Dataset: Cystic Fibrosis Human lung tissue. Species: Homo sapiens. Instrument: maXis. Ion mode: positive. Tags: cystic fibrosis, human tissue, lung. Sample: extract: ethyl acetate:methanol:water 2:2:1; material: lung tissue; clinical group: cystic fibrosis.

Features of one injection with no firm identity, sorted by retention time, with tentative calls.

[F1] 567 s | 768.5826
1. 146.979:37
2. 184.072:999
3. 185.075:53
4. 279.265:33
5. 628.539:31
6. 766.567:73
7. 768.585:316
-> Likely the lipid PC O-36:4 (C44H82NO7P, [M+H]+). This scan alone may not settle the call.

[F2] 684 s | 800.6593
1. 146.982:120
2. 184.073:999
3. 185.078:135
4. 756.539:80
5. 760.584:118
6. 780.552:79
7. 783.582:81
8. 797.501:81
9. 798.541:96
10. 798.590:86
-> A weak lead: PC O-38:2, C46H90NO7P, [M+H]+. This scan alone may not settle the call.

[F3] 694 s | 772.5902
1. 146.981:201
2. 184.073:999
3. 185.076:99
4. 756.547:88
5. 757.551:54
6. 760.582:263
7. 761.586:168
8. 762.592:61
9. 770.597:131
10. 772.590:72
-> Tentative composition C43H83NO8P+. Likely class: Glycerophospholipids.
Peak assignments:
  772.590 = precursor
  756.547 = C42H79NO8P+ (CH4 lost)

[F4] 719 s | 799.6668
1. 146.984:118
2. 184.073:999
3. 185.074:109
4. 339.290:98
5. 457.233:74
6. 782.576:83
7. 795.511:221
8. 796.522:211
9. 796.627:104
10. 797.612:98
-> Likely the lipid SM 41:2;O2 (C46H91N2O6P, [M+H]+).

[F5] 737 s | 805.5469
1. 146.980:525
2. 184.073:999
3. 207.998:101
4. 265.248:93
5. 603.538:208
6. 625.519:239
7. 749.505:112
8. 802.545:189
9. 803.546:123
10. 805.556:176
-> Unknown.

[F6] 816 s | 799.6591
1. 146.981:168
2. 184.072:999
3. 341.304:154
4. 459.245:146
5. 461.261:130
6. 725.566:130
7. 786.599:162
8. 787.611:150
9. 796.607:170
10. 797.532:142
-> A weak lead: SM 41:2;O2, C46H91N2O6P, [M+H]+. This scan alone may not settle the call.

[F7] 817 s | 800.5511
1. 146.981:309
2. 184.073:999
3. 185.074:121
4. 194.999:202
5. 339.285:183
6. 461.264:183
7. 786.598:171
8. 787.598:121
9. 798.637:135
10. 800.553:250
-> Tentative composition C45H80NNaO7P+. Another ion of the same compound would help confirm this.
Peak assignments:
  800.553 = precursor
  339.285 = C19H40NaO3+

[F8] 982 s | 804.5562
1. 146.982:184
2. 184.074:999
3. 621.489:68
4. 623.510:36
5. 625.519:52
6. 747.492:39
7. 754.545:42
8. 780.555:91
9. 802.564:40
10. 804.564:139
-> Ion C46H79NO8P+, likely [M+H]+ of C46H78NO8P; structure open. Likely class: Glycerophospholipids.
Peak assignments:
  754.545 = C42H77NO8P+ (C4H2 lost)

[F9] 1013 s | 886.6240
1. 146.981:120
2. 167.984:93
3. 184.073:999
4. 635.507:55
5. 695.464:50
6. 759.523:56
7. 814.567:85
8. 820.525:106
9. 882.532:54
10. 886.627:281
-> Ion C52H89NO8P+, likely [M+H]+ of C52H88NO8P; structure open.
Peak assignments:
  886.627 = precursor
  695.464 = C39H68O8P+ (C13H21N lost)
  635.507 = C42H67O4+
